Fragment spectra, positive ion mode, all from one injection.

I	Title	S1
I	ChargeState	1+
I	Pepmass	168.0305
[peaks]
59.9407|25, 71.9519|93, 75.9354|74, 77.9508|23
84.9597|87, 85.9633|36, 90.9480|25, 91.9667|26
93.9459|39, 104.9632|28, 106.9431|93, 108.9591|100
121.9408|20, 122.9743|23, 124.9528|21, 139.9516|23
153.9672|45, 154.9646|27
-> Reads as inorganic or metal-containing ion. Retention 733 s.

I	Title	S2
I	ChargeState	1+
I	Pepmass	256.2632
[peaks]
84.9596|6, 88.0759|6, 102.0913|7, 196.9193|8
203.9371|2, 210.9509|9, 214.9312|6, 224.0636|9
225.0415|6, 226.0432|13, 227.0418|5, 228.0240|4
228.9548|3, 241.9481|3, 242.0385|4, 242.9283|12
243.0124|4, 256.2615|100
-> Unknown. Retention 735 s.

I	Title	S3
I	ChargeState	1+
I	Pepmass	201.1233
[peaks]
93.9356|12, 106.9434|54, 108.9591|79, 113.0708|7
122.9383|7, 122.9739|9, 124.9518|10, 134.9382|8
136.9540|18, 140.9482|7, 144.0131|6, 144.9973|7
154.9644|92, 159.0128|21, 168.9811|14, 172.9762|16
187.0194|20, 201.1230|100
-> Reads as inorganic or metal-containing ion. Retention 735 s.

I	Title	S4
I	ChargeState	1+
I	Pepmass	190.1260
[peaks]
57.0701|3 (C4H9+), 78.0005|6 (CH4NOS+), 84.9599|6, 86.0963|3 (C5H12N+)
118.9547|2, 119.0021|2, 126.9268|1, 134.0634|21 (C5H12NOS+ (loss of C4H8))
134.0976|2, 143.9390|1, 143.9720|5, 144.9362|2
148.0801|2, 158.9650|1, 161.9823|5, 163.0269|5
176.0228|2, 190.1260|100 (precursor)
-> Tentative composition C9H20NOS+. Retention 733 s.

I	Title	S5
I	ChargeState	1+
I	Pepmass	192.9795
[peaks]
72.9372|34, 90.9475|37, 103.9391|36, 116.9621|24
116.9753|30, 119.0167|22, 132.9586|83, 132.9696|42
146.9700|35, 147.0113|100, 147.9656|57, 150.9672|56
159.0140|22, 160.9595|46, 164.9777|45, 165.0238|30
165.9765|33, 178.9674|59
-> Reads as inorganic or metal-containing ion. Retention 736 s.

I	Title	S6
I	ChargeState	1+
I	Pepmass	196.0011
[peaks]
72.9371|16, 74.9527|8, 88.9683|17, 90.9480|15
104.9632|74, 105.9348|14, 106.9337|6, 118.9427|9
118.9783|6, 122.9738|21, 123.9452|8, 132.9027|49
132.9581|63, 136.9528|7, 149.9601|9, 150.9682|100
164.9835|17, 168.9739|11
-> Reads as inorganic or metal-containing ion. Retention 735 s.

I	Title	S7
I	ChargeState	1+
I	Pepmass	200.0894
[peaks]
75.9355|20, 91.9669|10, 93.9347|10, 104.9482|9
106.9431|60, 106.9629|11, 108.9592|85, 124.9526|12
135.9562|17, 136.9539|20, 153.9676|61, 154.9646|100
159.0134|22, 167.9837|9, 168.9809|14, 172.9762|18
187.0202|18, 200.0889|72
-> Reads as inorganic or metal-containing ion. Retention 733 s.

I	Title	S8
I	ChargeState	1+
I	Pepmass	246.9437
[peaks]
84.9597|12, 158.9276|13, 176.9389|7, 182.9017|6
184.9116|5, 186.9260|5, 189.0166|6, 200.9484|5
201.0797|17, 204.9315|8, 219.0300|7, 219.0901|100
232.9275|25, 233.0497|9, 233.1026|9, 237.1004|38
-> Reads as inorganic or metal-containing ion. A better scan would help confirm this. Retention 736 s.

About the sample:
Sample origin: Mus musculus
MS platform: Q Exactive HF
Study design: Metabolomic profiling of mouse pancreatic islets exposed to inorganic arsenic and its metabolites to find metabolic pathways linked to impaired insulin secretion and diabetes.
Material: pancreatic islets
Title: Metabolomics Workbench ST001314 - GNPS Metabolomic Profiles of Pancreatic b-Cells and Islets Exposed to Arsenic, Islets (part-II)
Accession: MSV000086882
